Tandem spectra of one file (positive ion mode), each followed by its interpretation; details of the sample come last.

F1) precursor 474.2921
84.045 | 0.094 [C4H6NO+]
84.081 | 0.154 [C5H10N+]
86.097 | 1.000 [C5H12N+]
87.100 | 0.052
99.045 | 0.139 [C5H7O2+]
101.071 | 0.056 [C4H9N2O+]
104.053 | 0.052
116.071 | 0.065 [C5H10NO2+]
120.081 | 0.114 [C8H10N+]
129.102 | 0.258 [C6H13N2O+]
131.081 | 0.112 [C5H11N2O2+]
132.102 | 0.099 [C6H14NO2+]
136.076 | 0.052 [C8H10NO+]
143.118 | 0.103 [C7H15N2O+]
157.097 | 0.076 [C7H13N2O2+]
157.134 | 0.114 [C8H17N2O+]
159.077 | 0.270 [C6H11N2O3+]
159.113 | 0.086 [C7H15N2O2+]
171.113 | 0.052 [C8H15N2O2+]
173.129 | 0.072 [C8H17N2O2+]
185.092 | 0.074 [C8H13N2O3+]
185.128 | 0.078 [C9H17N2O2+]
187.108 | 0.067 [C8H15N2O3+]
187.144 | 0.131 [C9H19N2O2+]
201.123 | 0.071 [C9H17N2O3+]
212.104 | 0.053 [C9H14N3O3+]
215.139 | 0.064 [C10H19N2O3+]
226.119 | 0.055 [C10H16N3O3+]
230.113 | 0.311 [C9H16N3O4+]
240.134 | 0.080 [C11H18N3O3+]
245.186 | 0.071 [C12H25N2O3+]
246.091 | 0.055 [C17H12NO+]
258.144 | 0.051 [C11H20N3O4+]
315.203 | 0.056 [C14H27N4O4+ (loss of C7H13NO3)]
325.188 | 0.050 [C15H25N4O4+ (loss of C6H15NO3)]
343.198 | 0.065 [C15H27N4O5+ (loss of C6H13NO2)]
Call: Likely formula C21H39N5O7 ([M+H]+, ion C21H40N5O7+). Elutes at 4.2 min.

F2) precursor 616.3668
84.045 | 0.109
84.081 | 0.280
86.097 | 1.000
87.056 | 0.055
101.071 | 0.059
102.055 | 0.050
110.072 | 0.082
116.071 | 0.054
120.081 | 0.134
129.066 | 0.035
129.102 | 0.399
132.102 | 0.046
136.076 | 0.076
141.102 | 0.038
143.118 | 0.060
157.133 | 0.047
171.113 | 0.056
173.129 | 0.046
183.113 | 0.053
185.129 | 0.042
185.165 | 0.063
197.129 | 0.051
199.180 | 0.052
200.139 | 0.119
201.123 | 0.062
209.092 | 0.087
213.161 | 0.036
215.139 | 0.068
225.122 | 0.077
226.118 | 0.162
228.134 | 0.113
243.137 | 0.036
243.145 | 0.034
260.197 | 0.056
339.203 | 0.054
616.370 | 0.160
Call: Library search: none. Formula: undetermined. By mass alone: 171.113 C8H15N2O2+, 143.118 C7H15N2O+, 136.076 C8H10NO+, 129.102 C6H13N2O+, 120.081 C8H10N+, 116.071 C5H10NO2+, 110.072 C5H8N3+, 102.055 C4H8NO2+, 101.071 C4H9N2O+, 87.056 C3H7N2O+, 86.097 C5H12N+, 84.081 C5H10N+, 84.045 C4H6NO+. Elutes at 4.2 min.

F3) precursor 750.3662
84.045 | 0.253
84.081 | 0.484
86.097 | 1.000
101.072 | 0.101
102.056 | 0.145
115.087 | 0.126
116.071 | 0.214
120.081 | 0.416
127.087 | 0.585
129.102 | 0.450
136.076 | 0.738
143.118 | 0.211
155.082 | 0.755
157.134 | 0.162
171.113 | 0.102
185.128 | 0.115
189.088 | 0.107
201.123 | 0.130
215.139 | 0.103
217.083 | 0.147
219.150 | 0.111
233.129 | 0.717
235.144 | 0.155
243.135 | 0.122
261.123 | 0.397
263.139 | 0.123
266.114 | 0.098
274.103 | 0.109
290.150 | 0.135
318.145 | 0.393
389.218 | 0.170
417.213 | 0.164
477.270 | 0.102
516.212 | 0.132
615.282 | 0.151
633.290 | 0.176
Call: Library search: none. Formula: undetermined. By mass alone: 171.113 C8H15N2O2+, 157.134 C8H17N2O+, 155.082 C7H11N2O2+, 143.118 C7H15N2O+, 136.076 C8H10NO+, 129.102 C6H13N2O+, 127.087 C6H11N2O+, 120.081 C8H10N+, 116.071 C5H10NO2+, 115.087 C5H11N2O+, 102.056 C4H8NO2+, 101.072 C4H9N2O+, 86.097 C5H12N+, 84.081 C5H10N+, 84.045 C4H6NO+. Elutes at 4.2 min.

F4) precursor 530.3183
84.045 | 0.061 [C4H6NO+]
84.081 | 0.090 [C5H10N+]
86.097 | 1.000 [C5H12N+]
87.100 | 0.027
102.055 | 0.031
110.072 | 0.026
116.071 | 0.061 [C5H10NO2+]
120.081 | 0.097 [C8H10N+]
129.102 | 0.105 [C6H13N2O+]
136.076 | 0.048 [C8H10NO+]
143.118 | 0.076 [C7H15N2O+]
157.133 | 0.066 [C8H17N2O+]
169.134 | 0.029
171.113 | 0.053 [C8H15N2O2+]
183.113 | 0.038
185.129 | 0.073 [C9H17N2O2+]
185.165 | 0.325 [C10H21N2O+]
187.108 | 0.046 [C8H15N2O3+]
197.129 | 0.026
199.181 | 0.063 [C11H23N2O+]
201.123 | 0.272 [C9H17N2O3+]
203.139 | 0.029
211.144 | 0.025
213.160 | 0.184 [C11H21N2O2+]
215.103 | 0.026
215.139 | 0.035
227.175 | 0.041 [C12H23N2O2+]
229.118 | 0.163 [C10H17N2O4+]
229.153 | 0.032
243.134 | 0.028
270.182 | 0.031
284.196 | 0.053 [C14H26N3O3+]
300.155 | 0.029
328.187 | 0.223 [C15H26N3O5+]
413.279 | 0.033
441.272 | 0.025
Call: Tentative composition C24H44N5O8+. A better scan would help confirm this. Elutes at 4.2 min.

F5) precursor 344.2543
86.097 | 1.000 [C5H12N+]
132.102 | 0.020
148.112 | 0.028
185.165 | 0.703 [C10H21N2O+ (loss of C7H13NO3)]
199.180 | 0.124 [C11H23N2O+ (loss of C6H11NO3)]
213.160 | 0.212 [C11H21N2O2+ (loss of C6H13NO2)]
227.175 | 0.037
245.186 | 0.058 [C12H25N2O3+ (loss of C5H9NO)]
Call: Tentatively Val-Leu-Ile, CCC(C)C(NC(=O)C(CC(C)C)NC(=O)C(N)C(C)C)C(=O)O or a related isomer (C17H33N3O4, [M+H]+). Likely class: Polypeptides. Elutes at 4.2 min.

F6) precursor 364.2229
84.081 | 0.023
86.097 | 0.111 [C5H12N+]
120.081 | 0.129 [C8H10N+]
129.102 | 0.020
166.086 | 0.105 [C9H12NO2+ (loss of C10H18N2O2)]
171.149 | 1.000 [C9H19N2O+ (loss of C10H11NO3)]
199.144 | 0.338 [C10H19N2O2+ (loss of C9H11NO2)]
265.155 | 0.063 [C14H21N2O3+ (loss of C5H9NO)]
Call: [M+H]+ of C19H29N3O4; probably Val-Val-Phe, CC(C)C(N)C(=O)NC(C(=O)NC(Cc1ccccc1)C(=O)O)C(C)C or a near isomer. Likely class: Polypeptides. Elutes at 4.3 min.
Candidates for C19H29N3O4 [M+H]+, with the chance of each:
  Val-Val-Phe, CC(C)C(N)C(=O)NC(C(=O)NC(Cc1ccccc1)C(=O)O)C(C)C, p=0.75
  something else, p=0.25

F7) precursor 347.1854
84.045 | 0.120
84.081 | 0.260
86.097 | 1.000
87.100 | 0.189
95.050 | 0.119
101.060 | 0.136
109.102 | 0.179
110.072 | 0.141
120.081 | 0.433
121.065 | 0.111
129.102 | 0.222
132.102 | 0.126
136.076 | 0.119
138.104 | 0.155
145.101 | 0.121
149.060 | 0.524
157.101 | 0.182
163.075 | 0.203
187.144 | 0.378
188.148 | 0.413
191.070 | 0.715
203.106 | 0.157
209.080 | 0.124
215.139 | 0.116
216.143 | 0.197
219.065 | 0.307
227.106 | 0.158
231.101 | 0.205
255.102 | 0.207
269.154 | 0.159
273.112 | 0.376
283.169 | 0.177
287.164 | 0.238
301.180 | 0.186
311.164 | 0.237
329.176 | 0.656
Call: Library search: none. Formula: undetermined. Precursor loses H2O to 329.176, 2 H2O to 311.164, CH2O2 to 301.180, C2H4O2 to 287.164. By mass alone: 157.101 C12H13+, 136.076 C8H10NO+, 132.102 C6H14NO2+, 129.102 C6H13N2O+, 121.065 C8H9O+, 120.081 C8H10N+, 110.072 C5H8N3+, 109.102 C8H13+, 101.060 C5H9O2+, 95.050 C6H7O+, 86.097 C5H12N+, 84.081 C5H10N+, 84.045 C4H6NO+. Elutes at 4.3 min.

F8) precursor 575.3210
84.045 | 0.069 [C4H6NO+]
84.081 | 0.105 [C5H10N+]
86.097 | 0.395 [C5H12N+]
87.100 | 0.030
101.071 | 0.032
102.055 | 0.044 [C4H8NO2+]
116.071 | 0.045 [C5H10NO2+]
120.081 | 0.249 [C8H10N+]
129.102 | 0.121 [C6H13N2O+]
130.050 | 0.029
132.102 | 0.030
136.076 | 0.055 [C8H10NO+]
143.118 | 0.050 [C7H15N2O+]
147.076 | 0.028
161.092 | 0.065 [C6H13N2O3+]
169.134 | 1.000 [C9H17N2O+]
171.113 | 0.062 [C8H15N2O2+]
173.128 | 0.031
187.144 | 0.030
191.118 | 0.144 [C11H15N2O+]
197.128 | 0.642 [C10H17N2O2+]
201.123 | 0.041 [C9H17N2O3+]
215.139 | 0.042 [C10H19N2O3+]
217.135 | 0.038
219.113 | 0.105 [C12H15N2O2+]
230.077 | 0.051 [C8H12N3O5+]
244.129 | 0.040
245.132 | 0.031
260.160 | 0.032
268.165 | 0.234 [C13H22N3O3+]
316.166 | 0.112 [C17H22N3O3+]
339.202 | 0.064 [C16H27N4O4+]
357.213 | 0.478 [C16H29N4O5+]
415.234 | 0.047 [C22H31N4O4+ (loss of C6H12N2O3)]
458.277 | 0.040
486.272 | 0.054 [C25H36N5O5+ (loss of C3H7NO2)]
Call: Tentative composition C28H43N6O7+. Elutes at 4.2 min.

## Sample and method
Source given for the study: environmental samples
MS platform: Q Exactive
Material: seawater dissolved organic matter
Method: IODA acquisition, positive mode
Data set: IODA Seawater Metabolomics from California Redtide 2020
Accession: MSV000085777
